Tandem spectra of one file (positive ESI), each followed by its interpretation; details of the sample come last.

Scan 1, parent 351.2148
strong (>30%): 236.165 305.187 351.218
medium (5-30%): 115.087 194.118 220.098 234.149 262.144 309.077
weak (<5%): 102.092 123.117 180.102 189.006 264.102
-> Small ions: 123.117 C9H15+, 115.087 C5H11N2O+, 102.092 C5H12NO+. Elutes at 748 s.

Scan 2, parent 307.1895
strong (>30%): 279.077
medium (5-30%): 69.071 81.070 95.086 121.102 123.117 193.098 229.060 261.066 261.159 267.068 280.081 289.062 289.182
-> Small ions: 123.117 C9H15+, 121.102 C9H13+, 95.086 C7H11+, 81.070 C6H9+, 69.071 C5H9+. Elutes at 748 s.

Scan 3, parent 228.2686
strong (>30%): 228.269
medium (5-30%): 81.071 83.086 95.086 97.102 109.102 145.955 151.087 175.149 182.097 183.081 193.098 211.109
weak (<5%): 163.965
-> Tentative composition C15H34N+. A better scan would help confirm this. Elutes at 749 s.

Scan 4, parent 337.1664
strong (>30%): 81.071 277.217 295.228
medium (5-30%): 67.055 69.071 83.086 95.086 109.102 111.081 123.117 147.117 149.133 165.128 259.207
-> Small ions: 165.128 C11H17O+, 149.133 C11H17+, 147.117 C11H15+, 123.117 C9H15+, 111.081 C7H11O+, 109.102 C8H13+, 95.086 C7H11+, 83.086 C6H11+, 81.071 C6H9+, 69.071 C5H9+, 67.055 C5H7+. Elutes at 746 s.

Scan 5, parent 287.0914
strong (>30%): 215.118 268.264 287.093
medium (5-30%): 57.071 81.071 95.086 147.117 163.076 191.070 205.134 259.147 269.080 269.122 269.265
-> Small ions: 95.086 C7H11+, 81.071 C6H9+, 57.071 C4H9+. Elutes at 747 s.

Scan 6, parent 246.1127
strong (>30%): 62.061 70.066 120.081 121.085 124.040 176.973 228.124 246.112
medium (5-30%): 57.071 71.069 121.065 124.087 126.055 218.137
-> Tentative composition C14H16NO3+. (p = 0.84). Elutes at 748 s.
Annotated peaks: m/z 57.071 C4H9+ (C10H7NO3 lost); m/z 62.061 C2H8NO+ (C12H8O2 lost); m/z 70.066 C4H8N+ (C10H8O3 lost); m/z 120.081 C8H10N+ (C6H6O3 lost); m/z 121.065 C8H9O+ (C6H7NO2 lost); m/z 124.040 C6H6NO2+ (C8H10O lost); m/z 126.055 C6H8NO2+ (C8H8O lost); m/z 246.112 C14H16NO3+ precursor

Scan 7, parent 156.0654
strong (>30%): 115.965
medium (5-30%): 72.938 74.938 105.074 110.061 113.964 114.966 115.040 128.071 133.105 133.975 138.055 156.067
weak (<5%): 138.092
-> Tentative composition C7H10NO3+. This spectrum alone may not be enough to confirm it. Some main peaks are unassigned, so the spectrum may be mixed. Elutes at 749 s.

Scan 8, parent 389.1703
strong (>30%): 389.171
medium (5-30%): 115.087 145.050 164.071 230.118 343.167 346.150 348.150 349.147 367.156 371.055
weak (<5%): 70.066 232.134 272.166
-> Precursor loses CH2O2 to 343.167. Small ions: 145.050 C6H9O4+, 115.087 C5H11N2O+, 70.066 C4H8N+. Often a marker: 70.066 (proline immonium); isomers are possible. Elutes at 747 s.

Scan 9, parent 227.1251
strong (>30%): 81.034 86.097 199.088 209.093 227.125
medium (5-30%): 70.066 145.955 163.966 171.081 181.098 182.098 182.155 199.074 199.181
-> Unknown. Elutes at 749 s.

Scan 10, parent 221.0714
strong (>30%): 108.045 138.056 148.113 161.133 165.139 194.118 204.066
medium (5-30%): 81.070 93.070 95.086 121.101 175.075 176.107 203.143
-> Small ions: 121.101 C9H13+, 95.086 C7H11+, 93.070 C7H9+, 81.070 C6H9+. Elutes at 748 s.

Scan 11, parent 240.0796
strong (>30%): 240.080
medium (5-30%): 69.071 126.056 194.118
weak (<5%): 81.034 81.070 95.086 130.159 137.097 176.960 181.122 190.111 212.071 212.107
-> Small ions: 137.097 C9H13O+, 126.056 C6H8NO2+, 95.086 C7H11+, 81.070 C6H9+, 81.034 C5H5O+, 69.071 C5H9+. Elutes at 749 s.

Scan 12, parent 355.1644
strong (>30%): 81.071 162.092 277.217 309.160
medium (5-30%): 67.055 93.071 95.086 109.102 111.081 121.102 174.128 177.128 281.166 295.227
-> Tentative composition C20H23N2O4+. (p = 0.53). Elutes at 748 s.
Annotated peaks: m/z 67.055 C5H7+; m/z 81.071 C6H9+; m/z 93.071 C7H9+; m/z 95.086 C7H11+; m/z 109.102 C8H13+; m/z 111.081 C7H11O+; m/z 121.102 C9H13+; m/z 162.092 C10H12NO+ (C10H11NO3 lost); m/z 174.128 C12H16N+ (C8H7NO4 lost); m/z 177.128 C12H17O+ (C8H6N2O3 lost); m/z 281.166 C18H21N2O+ (C2H2O3 lost); m/z 309.160 C19H21N2O2+ (CH2O2 lost)

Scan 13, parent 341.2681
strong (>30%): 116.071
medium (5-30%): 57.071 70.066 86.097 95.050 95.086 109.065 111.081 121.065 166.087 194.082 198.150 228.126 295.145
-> Small ions: 121.065 C8H9O+, 116.071 C5H10NO2+, 111.081 C7H11O+, 109.065 C7H9O+, 95.086 C7H11+, 95.050 C6H7O+, 86.097 C5H12N+, 70.066 C4H8N+, 57.071 C4H9+. Often a marker: 86.097 (leucine or isoleucine immonium), 70.066 (proline immonium); isomers are possible. Elutes at 746 s.

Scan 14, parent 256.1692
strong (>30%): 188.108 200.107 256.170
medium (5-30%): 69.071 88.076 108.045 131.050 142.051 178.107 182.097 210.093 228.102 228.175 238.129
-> Tentative composition C17H22NO+. (p = 0.75). Elutes at 748 s.
Annotated peaks: m/z 69.071 C5H9+ (C12H13NO lost); m/z 88.076 C4H10NO+ (C13H12 lost); m/z 108.045 C6H6NO+ (C11H16 lost); m/z 131.050 C9H7O+ (C8H15N lost); m/z 182.097 C13H12N+ (C4H10O lost); m/z 188.108 C12H14NO+ (C5H8 lost); m/z 200.107 C13H14NO+ (C4H8 lost); m/z 228.175 C16H22N+ (CO lost); m/z 256.170 C17H22NO+ precursor

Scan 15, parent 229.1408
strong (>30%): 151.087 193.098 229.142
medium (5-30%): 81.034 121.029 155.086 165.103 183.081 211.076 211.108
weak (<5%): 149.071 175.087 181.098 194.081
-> No confident match or formula. Elutes at 749 s.

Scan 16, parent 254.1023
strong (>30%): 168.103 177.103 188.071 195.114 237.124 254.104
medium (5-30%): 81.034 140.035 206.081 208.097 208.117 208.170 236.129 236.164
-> Tentative composition C12H16NO5+. This ion alone may not settle the call. (p = 0.59). Elutes at 747 s.
Annotated peaks: m/z 81.034 C5H5O+ (C7H11NO4 lost); m/z 140.035 C6H6NO3+ (C6H10O2 lost); m/z 168.103 C9H14NO2+ (C3H2O3 lost); m/z 188.071 C11H10NO2+ (CH6O3 lost); m/z 206.081 C11H12NO3+ (CH4O2 lost); m/z 208.097 C11H14NO3+ (CH2O2 lost); m/z 254.104 C12H16NO5+ precursor

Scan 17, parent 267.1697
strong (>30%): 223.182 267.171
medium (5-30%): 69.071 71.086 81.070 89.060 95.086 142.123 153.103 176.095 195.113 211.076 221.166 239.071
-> Tentative composition C14H23N2O3+. A better scan would help confirm this. (p = 0.89). Elutes at 749 s.
Annotated peaks: m/z 69.071 C5H9+ (C9H14N2O3 lost); m/z 71.086 C5H11+ (C9H12N2O3 lost); m/z 81.070 C6H9+ (C8H14N2O3 lost); m/z 95.086 C7H11+ (C7H12N2O3 lost); m/z 142.123 C8H16NO+ (C6H7NO2 lost); m/z 153.103 C8H13N2O+ (C6H10O2 lost); m/z 176.095 C10H12N2O+•; m/z 195.113 C10H15N2O2+ (C4H8O lost); m/z 221.166 C13H21N2O+ (CH2O2 lost); m/z 223.182 C13H23N2O+ (CO2 lost); m/z 267.171 C14H23N2O3+ precursor

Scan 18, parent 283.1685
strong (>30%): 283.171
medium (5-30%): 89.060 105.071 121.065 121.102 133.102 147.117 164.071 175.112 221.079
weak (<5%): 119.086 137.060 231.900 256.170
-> The ion is C19H23O2+. A better scan would help confirm this. (p = 0.93). Elutes at 746 s.
Annotated peaks: m/z 105.071 C8H9+ (C11H14O2 lost); m/z 119.086 C9H11+ (C10H12O2 lost); m/z 121.065 C8H9O+ (C11H14O lost); m/z 121.102 C9H13+ (C10H10O2 lost); m/z 133.102 C10H13+ (C9H10O2 lost); m/z 137.060 C8H9O2+ (C11H14 lost); m/z 147.117 C11H15+ (C8H8O2 lost); m/z 175.112 C12H15O+ (C7H8O lost); m/z 283.171 C19H23O2+ precursor

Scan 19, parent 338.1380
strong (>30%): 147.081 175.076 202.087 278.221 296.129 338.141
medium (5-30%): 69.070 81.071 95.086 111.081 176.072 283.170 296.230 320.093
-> Tentative composition C20H20NO4+. This ion alone may not settle the call. (p = 0.66). Elutes at 747 s.
Annotated peaks: m/z 69.070 C5H9+; m/z 81.071 C6H9+; m/z 95.086 C7H11+; m/z 111.081 C7H11O+; m/z 147.081 C10H11O+ (C10H9NO3 lost); m/z 175.076 C11H11O2+ (C9H9NO2 lost); m/z 176.072 C10H10NO2+ (C10H10O2 lost); m/z 202.087 C12H12NO2+ (C8H8O2 lost); m/z 296.129 C18H18NO3+ (C2H2O lost); m/z 338.141 C20H20NO4+ precursor

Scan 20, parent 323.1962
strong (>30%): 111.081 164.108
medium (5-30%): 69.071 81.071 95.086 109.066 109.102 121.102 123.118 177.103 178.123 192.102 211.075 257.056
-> Tentative composition C17H27N2O4+. (p = 0.56). Elutes at 749 s.
Annotated peaks: m/z 69.071 C5H9+; m/z 81.071 C6H9+; m/z 95.086 C7H11+; m/z 109.066 C7H9O+; m/z 109.102 C8H13+; m/z 111.081 C7H11O+; m/z 121.102 C9H13+; m/z 123.118 C9H15+; m/z 164.108 C10H14NO+ (C7H13NO3 lost); m/z 177.103 C10H13N2O+ (C7H14O3 lost); m/z 178.123 C11H16NO+ (C6H11NO3 lost); m/z 192.102 C11H14NO2+ (C6H13NO2 lost)

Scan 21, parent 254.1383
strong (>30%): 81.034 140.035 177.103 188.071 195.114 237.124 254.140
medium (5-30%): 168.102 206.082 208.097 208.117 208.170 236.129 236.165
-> Tentative composition C13H20NO4+. This spectrum alone may not be enough to confirm it. Elutes at 746 s.

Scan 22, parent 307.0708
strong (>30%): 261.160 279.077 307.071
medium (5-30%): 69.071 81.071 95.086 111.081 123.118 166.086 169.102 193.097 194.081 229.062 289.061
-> Precursor loses CO to 279.077. Small ions: 111.081 C7H11O+, 95.086 C7H11+, 81.071 C6H9+, 69.071 C5H9+. Elutes at 746 s.

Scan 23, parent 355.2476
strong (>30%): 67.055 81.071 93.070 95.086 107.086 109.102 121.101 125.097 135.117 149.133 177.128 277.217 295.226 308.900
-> Likely formula C20H34O5 ([M+H]+, ion C20H35O5+). (p = 0.77). Elutes at 745 s.
Annotated peaks: m/z 67.055 C5H7+; m/z 81.071 C6H9+; m/z 93.070 C7H9+; m/z 95.086 C7H11+; m/z 107.086 C8H11+; m/z 109.102 C8H13+; m/z 121.101 C9H13+; m/z 125.097 C8H13O+; m/z 135.117 C10H15+; m/z 149.133 C11H17+; m/z 177.128 C12H17O+ (C8H18O4 lost); m/z 277.217 C18H29O2+ (C2H6O3 lost)

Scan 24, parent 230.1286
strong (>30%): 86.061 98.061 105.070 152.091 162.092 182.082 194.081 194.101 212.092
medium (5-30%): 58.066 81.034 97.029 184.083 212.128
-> Small ions: 105.070 C8H9+, 98.061 C5H8NO+, 86.061 C4H8NO+, 81.034 C5H5O+, 58.066 C3H8N+. Elutes at 750 s.

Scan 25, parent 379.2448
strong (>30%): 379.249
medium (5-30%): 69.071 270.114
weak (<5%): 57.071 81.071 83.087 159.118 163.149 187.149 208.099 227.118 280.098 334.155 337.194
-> Small ions: 163.149 C12H19+, 159.118 C12H15+, 81.071 C6H9+, 69.071 C5H9+. Elutes at 749 s.

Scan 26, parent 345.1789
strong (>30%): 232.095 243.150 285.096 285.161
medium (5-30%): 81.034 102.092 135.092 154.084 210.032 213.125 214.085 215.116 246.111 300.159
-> Precursor loses CH3NO to 300.159. Small ions: 135.092 C8H11N2+, 102.092 C5H12NO+, 81.034 C5H5O+. Elutes at 750 s.

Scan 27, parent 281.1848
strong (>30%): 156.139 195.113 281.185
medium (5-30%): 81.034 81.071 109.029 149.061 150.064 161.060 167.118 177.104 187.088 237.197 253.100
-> Ranked ion formulas (unconfirmed): C15H25N2O3+, score 0.50. Precursor loses CO2 to 237.197. Small ions: 156.139 C9H18NO+, 109.029 C6H5O2+, 81.071 C6H9+, 81.034 C5H5O+. Elutes at 747 s.

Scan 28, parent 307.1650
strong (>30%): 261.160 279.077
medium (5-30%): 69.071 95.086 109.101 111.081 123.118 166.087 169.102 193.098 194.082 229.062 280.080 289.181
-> The ion is C16H23N2O4+. Elutes at 747 s.

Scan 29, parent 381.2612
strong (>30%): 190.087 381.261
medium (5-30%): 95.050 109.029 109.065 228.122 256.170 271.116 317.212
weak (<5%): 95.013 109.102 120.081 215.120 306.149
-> Small ions: 120.081 C8H10N+, 109.102 C8H13+, 109.065 C7H9O+, 109.029 C6H5O2+, 95.050 C6H7O+, 95.013 C5H3O2+. Elutes at 748 s.

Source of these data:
Source given for the study: cereal vinegar sediment (food)
Instrument: Q Exactive HF-X
Study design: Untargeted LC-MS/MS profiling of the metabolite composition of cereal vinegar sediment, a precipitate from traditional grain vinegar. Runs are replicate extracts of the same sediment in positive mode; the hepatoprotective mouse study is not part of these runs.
Material: cereal vinegar sediment
Extract: 80% methanol
Method: positive mode, HSS T3, Q Exactive HF-X
Data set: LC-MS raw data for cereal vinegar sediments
